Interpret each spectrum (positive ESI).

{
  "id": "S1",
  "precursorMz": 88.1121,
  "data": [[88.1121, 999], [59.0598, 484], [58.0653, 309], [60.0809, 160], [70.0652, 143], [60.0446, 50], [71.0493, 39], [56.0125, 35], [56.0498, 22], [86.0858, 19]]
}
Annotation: Likely formula C5H13N ([M+H]+, ion C5H14N+). Eluted at 10.2 min.

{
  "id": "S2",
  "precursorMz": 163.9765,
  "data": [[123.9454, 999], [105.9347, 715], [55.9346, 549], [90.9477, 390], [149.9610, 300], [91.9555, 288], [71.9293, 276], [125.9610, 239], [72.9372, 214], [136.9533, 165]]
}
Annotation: Reads as inorganic or metal-containing ion. Confidence 0.80. Eluted at 10.2 min.

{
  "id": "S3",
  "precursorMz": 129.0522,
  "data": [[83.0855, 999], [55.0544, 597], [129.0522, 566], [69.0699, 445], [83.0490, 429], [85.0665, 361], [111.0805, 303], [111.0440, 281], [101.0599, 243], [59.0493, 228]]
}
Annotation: Ion formula probably C4H10NaO3+. Eluted at 10.3 min.

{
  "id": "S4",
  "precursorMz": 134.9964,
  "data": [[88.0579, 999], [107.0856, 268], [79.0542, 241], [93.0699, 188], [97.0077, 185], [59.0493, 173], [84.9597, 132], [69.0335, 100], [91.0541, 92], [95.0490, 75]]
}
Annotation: No annotation. Eluted at 10.4 min.

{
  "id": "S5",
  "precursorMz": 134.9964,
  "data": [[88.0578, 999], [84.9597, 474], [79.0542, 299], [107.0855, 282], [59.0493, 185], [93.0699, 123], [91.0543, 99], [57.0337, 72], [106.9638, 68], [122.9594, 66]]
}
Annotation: No confident match or formula. Eluted at 10.2 min.

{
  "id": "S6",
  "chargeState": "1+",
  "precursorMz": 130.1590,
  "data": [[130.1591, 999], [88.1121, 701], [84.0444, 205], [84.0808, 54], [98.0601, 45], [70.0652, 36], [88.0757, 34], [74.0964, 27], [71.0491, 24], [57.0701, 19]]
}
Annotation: Composition C8H20N+; not identified further. Likely class: Organonitrogen compounds. This scan alone may not settle the call. Confidence 0.97. Eluted at 10.2 min.
Assigned peaks: 130.1591 C8H20N+ (precursor); 88.1121 C5H14N+ loss of C3H6

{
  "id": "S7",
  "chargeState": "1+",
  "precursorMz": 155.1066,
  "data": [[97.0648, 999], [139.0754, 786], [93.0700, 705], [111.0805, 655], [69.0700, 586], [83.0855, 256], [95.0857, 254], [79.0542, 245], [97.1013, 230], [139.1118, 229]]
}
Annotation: Likely formula C9H14O2 ([M+H]+, ion C9H15O2+). Confidence 0.89. Eluted at 10.3 min.
Assigned peaks: 139.0754 C8H11O2+ loss of CH4; 111.0805 C7H11O+ loss of C2H4O; 97.1013 C7H13+ loss of C2H2O2; 97.0648 C6H9O+ loss of C3H6O; 95.0857 C7H11+ loss of C2H4O2; 93.0700 C7H9+ loss of C2H6O2; 83.0855 C6H11+ loss of C3H4O2; 79.0542 C6H7+ loss of C3H8O2; 69.0700 C5H9+ loss of C4H6O2

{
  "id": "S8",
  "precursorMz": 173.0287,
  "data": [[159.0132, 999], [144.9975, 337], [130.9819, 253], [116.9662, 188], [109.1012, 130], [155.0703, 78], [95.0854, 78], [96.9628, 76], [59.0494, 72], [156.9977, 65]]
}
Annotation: Reads as magnesium adduct ion (MgC4H6N4ONa+). Confidence 0.83. Eluted at 10.3 min.

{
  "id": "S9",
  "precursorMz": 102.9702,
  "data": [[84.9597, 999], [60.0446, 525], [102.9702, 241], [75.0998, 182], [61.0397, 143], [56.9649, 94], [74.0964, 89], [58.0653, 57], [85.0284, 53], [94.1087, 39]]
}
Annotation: Reads as calcium adduct ion (CaC2H2NNa+). Confidence 0.59. Eluted at 10.4 min.

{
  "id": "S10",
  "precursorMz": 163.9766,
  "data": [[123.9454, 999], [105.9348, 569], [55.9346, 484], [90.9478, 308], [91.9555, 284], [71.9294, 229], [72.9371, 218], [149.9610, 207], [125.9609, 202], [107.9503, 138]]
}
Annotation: Reads as inorganic or metal-containing ion. Confidence 0.80. Eluted at 10.4 min.

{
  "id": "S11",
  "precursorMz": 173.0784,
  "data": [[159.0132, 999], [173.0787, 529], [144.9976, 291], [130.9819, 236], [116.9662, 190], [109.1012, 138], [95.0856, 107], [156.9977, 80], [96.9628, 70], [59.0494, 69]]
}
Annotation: Ion formula probably C6H14NaO4+. Much of the strong signal is not assigned to this ion. Eluted at 10.3 min.

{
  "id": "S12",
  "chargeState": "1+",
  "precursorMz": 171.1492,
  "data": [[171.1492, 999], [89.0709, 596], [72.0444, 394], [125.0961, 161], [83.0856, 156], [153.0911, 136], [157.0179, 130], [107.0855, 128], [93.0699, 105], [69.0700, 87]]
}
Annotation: Tentatively 3-Cyclohexyl-1,1-dimethylurea, CN(C)C(=O)NC1CCCCC1 (C9H18N2O, [M+H]+). Confidence 0.52. Eluted at 10.2 min.
Chance of each structure for C9H18N2O [M+H]+: 0.52 3-Cyclohexyl-1,1-dimethylurea, CN(C)C(=O)NC1CCCCC1; 0.04 N,N,4,4,6-pentamethyl-5,6-dihydro-1,3-oxazin-2-amine, CC1CC(C)(C)N=C(N(C)C)O1; 0.44 something else
Assigned peaks: 171.1492 C9H19N2O+ (precursor); 125.0961 C8H13O+ loss of CH6N2; 107.0855 C8H11+ loss of CH8N2O; 93.0699 C7H9+ loss of C2H10N2O; 89.0709 C3H9N2O+ loss of C6H10; 83.0856 C6H11+ loss of C3H8N2O; 72.0444 C3H6NO+ loss of C6H13N; 69.0700 C5H9+ loss of C4H10N2O

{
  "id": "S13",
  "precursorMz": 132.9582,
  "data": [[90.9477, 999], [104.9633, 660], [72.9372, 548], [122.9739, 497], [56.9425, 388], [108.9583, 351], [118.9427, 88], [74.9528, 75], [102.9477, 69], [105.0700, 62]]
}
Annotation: Reads as inorganic or metal-containing ion. Confidence 0.80. Eluted at 10.2 min.

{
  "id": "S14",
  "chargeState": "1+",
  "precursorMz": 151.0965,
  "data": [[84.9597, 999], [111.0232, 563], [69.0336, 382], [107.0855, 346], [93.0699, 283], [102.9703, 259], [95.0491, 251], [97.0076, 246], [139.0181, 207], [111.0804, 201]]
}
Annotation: Likely formula C6H14O4 ([M+H]+, ion C6H15O4+). Much of the strong signal is not assigned to this ion. Eluted at 10.3 min.

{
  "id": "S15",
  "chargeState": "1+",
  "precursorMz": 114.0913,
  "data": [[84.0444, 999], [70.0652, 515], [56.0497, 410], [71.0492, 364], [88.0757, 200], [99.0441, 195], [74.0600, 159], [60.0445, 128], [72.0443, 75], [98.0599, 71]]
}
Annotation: Likely formula C6H11NO ([M+H]+, ion C6H12NO+). Confidence 0.82. Eluted at 10.3 min.
Assigned peaks: 98.0599 C5H8NO+ loss of CH4; 88.0757 C4H10NO+ loss of C2H2; 84.0444 C4H6NO+ loss of C2H6; 74.0600 C3H8NO+ loss of C3H4; 72.0443 C3H6NO+ loss of C3H6; 71.0492 C4H7O+ loss of C2H5N; 70.0652 C4H8N+ loss of C2H4O; 60.0445 C2H6NO+ loss of C4H6; 56.0497 C3H6N+ loss of C3H6O

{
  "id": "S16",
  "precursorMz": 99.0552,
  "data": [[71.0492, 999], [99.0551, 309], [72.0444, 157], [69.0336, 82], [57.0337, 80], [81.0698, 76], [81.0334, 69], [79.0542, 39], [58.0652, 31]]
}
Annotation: Likely formula C4H6N2O ([M+H]+, ion C4H7N2O+). Eluted at 10.5 min.

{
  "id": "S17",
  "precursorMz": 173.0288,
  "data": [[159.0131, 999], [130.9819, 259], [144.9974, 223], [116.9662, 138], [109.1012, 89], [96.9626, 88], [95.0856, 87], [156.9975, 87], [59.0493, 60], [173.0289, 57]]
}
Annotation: Reads as magnesium adduct ion (MgC4H6N4ONa+). Confidence 0.83. Eluted at 10.1 min.

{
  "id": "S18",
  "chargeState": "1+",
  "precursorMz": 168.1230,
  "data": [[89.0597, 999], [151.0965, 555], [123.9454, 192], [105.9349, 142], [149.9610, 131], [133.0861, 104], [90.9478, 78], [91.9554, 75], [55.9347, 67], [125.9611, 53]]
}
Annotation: Tentatively Triethylene glycol, OCCOCCOCCO or a related isomer (C6H14O4, [M+NH4]+). Likely class: Organooxygen compounds. Confidence 0.53. Eluted at 10.3 min.
Chance of each structure for C6H14O4 [M+NH4]+: 0.48 Triethylene glycol, OCCOCCOCCO; 0.52 something else
Assigned peaks: 151.0965 C6H15O4+ loss of NH3; 133.0861 C6H13O3+ loss of H2O + NH3; 89.0597 C4H9O2+ loss of C2H9NO2

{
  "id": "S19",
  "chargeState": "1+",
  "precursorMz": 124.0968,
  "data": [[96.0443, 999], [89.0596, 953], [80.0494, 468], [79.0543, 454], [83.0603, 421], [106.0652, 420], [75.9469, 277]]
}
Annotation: Ion formula probably C4H14NO3+. This scan alone may not settle the call. Eluted at 10.3 min.

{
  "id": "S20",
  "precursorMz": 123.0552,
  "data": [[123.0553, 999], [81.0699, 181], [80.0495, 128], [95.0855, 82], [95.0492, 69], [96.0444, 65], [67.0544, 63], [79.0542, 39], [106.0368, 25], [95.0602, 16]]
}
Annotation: Composition C6H7N2O+; not identified further. Eluted at 10.2 min.

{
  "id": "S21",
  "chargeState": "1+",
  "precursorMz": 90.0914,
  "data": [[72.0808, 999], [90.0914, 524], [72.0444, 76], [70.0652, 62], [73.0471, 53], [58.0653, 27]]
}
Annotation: Tentatively Dimethylethanolamine, CN(C)CCO or a related isomer (C4H11NO, [M+H]+). Likely class: Organonitrogen compounds. Confidence 0.52. Eluted at 10.3 min.
Chance of each structure for C4H11NO [M+H]+: 0.45 Dimethylethanolamine, CN(C)CCO; 0.55 something else
Assigned peaks: 90.0914 C4H12NO+ (precursor); 72.0808 C4H10N+ loss of H2O

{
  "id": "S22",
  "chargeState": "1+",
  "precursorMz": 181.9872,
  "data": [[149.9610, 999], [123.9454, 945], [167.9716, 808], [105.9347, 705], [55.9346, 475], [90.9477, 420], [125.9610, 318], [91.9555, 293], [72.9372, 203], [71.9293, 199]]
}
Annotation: Reads as inorganic or metal-containing ion. Confidence 0.80. Eluted at 10.2 min.

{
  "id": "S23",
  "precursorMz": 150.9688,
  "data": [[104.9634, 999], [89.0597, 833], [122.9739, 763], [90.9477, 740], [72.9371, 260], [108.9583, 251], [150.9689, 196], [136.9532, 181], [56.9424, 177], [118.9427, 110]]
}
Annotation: Reads as inorganic or metal-containing ion. Confidence 0.80. Eluted at 10.4 min.

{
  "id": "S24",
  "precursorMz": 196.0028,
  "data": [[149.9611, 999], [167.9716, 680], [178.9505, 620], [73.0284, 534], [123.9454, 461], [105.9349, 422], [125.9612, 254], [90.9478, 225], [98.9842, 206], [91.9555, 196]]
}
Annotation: Reads as inorganic or metal-containing ion. Confidence 0.80. Eluted at 10.3 min.

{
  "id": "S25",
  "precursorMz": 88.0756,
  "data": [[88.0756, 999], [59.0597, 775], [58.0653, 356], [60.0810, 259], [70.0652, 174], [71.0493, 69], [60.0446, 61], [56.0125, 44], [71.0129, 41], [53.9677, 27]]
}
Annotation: Likely formula C4H9NO ([M+H]+, ion C4H10NO+). Confidence 1.00. Eluted at 10.5 min.
Chance of each structure for C4H9NO [M+H]+: 0.14 Butyramide, CCCC(N)=O; 0.06 Isobutyramide, CC(C)C(N)=O; 0.05 Morpholine, C1COCCN1; 0.04 3-ethylaziridin-2-ol, CCC1NC1O; 0.71 something else
Assigned peaks: 88.0756 C4H10NO+ (precursor); 71.0493 C4H7O+ loss of NH3; 70.0652 C4H8N+ loss of H2O; 60.0810 C3H10N+ loss of CO; 60.0446 C2H6NO+ loss of C2H4; 58.0653 C3H8N+ loss of CH2O

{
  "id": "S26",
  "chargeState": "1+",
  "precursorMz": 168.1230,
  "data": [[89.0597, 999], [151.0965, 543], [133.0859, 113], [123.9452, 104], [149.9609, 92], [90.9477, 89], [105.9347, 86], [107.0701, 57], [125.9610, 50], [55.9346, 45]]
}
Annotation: Tentatively Triethylene glycol, OCCOCCOCCO or a related isomer (C6H14O4, [M+NH4]+). Likely class: Organooxygen compounds. Confidence 0.53. Eluted at 10.2 min.
Chance of each structure for C6H14O4 [M+NH4]+: 0.48 Triethylene glycol, OCCOCCOCCO; 0.52 something else
Assigned peaks: 151.0965 C6H15O4+ loss of NH3; 133.0859 C6H13O3+ loss of H2O + NH3; 107.0701 C4H11O3+ loss of C2H7NO; 89.0597 C4H9O2+ loss of C2H9NO2

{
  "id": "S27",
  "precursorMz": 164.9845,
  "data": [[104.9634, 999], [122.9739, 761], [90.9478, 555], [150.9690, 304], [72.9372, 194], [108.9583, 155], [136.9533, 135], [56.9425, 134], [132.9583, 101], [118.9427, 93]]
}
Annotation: Reads as iron adduct ion (FeC3H9O4+). Confidence 0.97. Eluted at 10.3 min.

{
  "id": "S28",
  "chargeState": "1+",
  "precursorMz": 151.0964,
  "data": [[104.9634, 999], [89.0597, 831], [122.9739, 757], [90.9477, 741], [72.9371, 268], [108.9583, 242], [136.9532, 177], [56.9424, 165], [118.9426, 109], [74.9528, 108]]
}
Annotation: Likely formula C6H14O4 ([M+H]+, ion C6H15O4+). Much of the strong signal is not assigned to this ion. Eluted at 10.4 min.

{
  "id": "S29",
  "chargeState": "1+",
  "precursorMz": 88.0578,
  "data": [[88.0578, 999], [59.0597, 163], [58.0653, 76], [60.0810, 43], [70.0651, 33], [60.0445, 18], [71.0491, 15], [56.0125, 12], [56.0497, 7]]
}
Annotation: Unknown. Eluted at 10.5 min.

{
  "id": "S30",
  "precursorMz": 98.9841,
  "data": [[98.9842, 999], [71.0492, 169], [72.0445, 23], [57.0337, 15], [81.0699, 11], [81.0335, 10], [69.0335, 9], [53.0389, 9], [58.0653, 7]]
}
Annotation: No annotation. Eluted at 10.4 min.

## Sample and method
MS platform: Q Exactive HF
Run type: pooled QC
Method: reverse phase, positive mode, data dependent acquisition, Q Exactive HF
Project: Komagataella phaffii metabolites RP MeOH
Tags: yeast, RP, metabolites
